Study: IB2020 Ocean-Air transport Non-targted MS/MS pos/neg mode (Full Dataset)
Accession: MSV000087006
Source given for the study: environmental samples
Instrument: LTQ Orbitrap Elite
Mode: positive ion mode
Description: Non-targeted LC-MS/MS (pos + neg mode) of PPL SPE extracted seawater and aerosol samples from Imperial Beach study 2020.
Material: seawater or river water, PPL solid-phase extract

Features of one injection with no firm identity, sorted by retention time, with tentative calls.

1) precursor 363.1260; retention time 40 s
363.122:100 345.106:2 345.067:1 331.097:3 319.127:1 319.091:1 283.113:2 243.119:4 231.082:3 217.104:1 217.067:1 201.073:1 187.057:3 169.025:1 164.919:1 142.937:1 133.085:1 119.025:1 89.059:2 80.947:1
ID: Mass differences fit C6H10O4 to 217.067, C6H10O5 to 201.073. By mass alone: 89.059 C4H9O2+.

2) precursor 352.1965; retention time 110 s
335.124:5 334.130:19 334.091:20 320.169:23[C14H26NO7+ loss of CH4O] 316.120:5 316.082:5 307.126:5 306.094:12 174.112:43[C8H16NO3+] 160.096:22[C7H14NO3+] 156.101:10[C8H14NO2+] 142.086:10[C7H12NO2+] 132.101:17[C6H14NO2+] 118.086:100[C5H12NO2+] 116.070:4[C5H10NO2+] 114.091:6[C6H12NO+] 112.075:17[C6H10NO+] 98.060:10[C5H8NO+] 88.075:8[C4H10NO+] 74.060:21[C3H8NO+]
ID: Ion C15H30NO8+, likely [M+H]+ of C15H29NO8; structure open. Confidence 0.76.

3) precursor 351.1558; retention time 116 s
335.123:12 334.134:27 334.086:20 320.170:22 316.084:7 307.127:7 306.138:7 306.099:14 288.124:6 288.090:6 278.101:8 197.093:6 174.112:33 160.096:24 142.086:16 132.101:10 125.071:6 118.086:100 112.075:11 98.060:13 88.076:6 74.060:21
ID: By mass alone: 174.112 C8H16NO3+, 160.096 C7H14NO3+, 142.086 C7H12NO2+, 132.101 C6H14NO2+, 118.086 C5H12NO2+, 112.075 C6H10NO+, 98.060 C5H8NO+, 88.076 C4H10NO+, 74.060 C3H8NO+.

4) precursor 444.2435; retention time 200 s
205.170:14 185.024:15 147.064:21[C6H11O4+] 103.038:100[C4H7O3+] 55.035:14
ID: Best ion formula, uncertain: C18H38NO11+. Confidence 0.83.

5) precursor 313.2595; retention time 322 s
313.259:100[C16H33N4O2+ precursor] 296.232:15[C16H30N3O2+ loss of NH3] 295.173:2 295.133:4 285.148:3 285.107:3 278.221:2[C16H28N3O+ loss of H2O + NH3] 271.131:2 267.138:5 267.097:2 254.211:8[C15H28NO2+ loss of CH5N3] 253.227:6[C15H29N2O+ loss of CH4N2O] 253.160:2 253.124:4 253.084:3 239.143:2 239.107:3 225.127:2 225.089:2 212.175:12[C11H22N3O+] 198.160:2[C10H20N3O+] 170.153:3[C10H20NO+]
ID: Ion C16H33N4O2+, likely [M+H]+ of C16H32N4O2; structure open. Confidence 0.77.

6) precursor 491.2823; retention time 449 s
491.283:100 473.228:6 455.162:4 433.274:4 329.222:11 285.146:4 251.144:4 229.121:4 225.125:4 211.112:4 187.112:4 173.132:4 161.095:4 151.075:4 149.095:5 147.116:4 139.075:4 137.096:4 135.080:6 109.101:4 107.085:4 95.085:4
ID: By mass alone: 173.132 C13H17+, 149.095 C10H13O+, 147.116 C11H15+, 139.075 C8H11O2+, 137.096 C9H13O+, 135.080 C9H11O+, 109.101 C8H13+, 107.085 C8H11+, 95.085 C7H11+.

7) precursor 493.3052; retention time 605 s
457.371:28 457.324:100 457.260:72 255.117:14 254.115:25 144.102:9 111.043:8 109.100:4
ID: By mass alone: 144.102 C7H14NO2+, 111.043 C6H7O2+.

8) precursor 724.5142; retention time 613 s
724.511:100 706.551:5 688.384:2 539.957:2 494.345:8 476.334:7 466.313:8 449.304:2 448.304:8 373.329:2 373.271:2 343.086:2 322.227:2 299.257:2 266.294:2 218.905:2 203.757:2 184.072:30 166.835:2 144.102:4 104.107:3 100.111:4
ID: Formula candidates: C44H70NO7+, score 0.59. Top candidate: [M+H]+ of C44H69NO7. If C44H70NO7+: fragments: 494.345 C28H48NO6+, 476.334 C28H46NO5+, 466.313 C26H44NO6+, 449.304 C30H41O3+, 448.304 C26H42NO5+, 373.329 C22H45O4+, 373.271 C24H37O3+, 299.257 C18H35O3+, 144.102 C7H14NO2+, 104.107 C5H14NO+, 100.111 C6H14N+.

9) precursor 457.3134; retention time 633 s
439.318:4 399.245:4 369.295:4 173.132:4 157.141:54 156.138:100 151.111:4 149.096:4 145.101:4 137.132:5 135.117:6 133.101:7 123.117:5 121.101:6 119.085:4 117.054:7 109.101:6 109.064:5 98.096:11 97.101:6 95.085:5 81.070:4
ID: Best ion formula, uncertain: C23H46NaO7+. Another ion of the same compound would help confirm this.

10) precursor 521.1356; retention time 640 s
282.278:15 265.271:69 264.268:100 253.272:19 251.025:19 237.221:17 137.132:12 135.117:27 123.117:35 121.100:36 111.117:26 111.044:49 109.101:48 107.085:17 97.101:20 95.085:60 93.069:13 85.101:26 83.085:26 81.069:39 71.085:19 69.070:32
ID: By mass alone: 135.117 C10H15+, 123.117 C9H15+, 121.100 C9H13+, 111.117 C8H15+, 111.044 C6H7O2+, 109.101 C8H13+, 107.085 C8H11+, 97.101 C7H13+, 95.085 C7H11+, 93.069 C7H9+, 85.101 C6H13+, 83.085 C6H11+, 81.069 C6H9+, 71.085 C5H11+, 69.070 C5H9+.

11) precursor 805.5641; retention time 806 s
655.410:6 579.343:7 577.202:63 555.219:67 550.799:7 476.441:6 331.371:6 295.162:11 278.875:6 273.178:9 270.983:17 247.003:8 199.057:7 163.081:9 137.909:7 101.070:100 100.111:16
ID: By mass alone: 101.070 C4H9N2O+, 100.111 C6H14N+.

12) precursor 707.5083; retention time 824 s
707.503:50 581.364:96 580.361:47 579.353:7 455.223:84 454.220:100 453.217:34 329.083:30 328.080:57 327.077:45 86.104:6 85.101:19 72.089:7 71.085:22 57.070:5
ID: By mass alone: 85.101 C6H13+, 71.085 C5H11+.
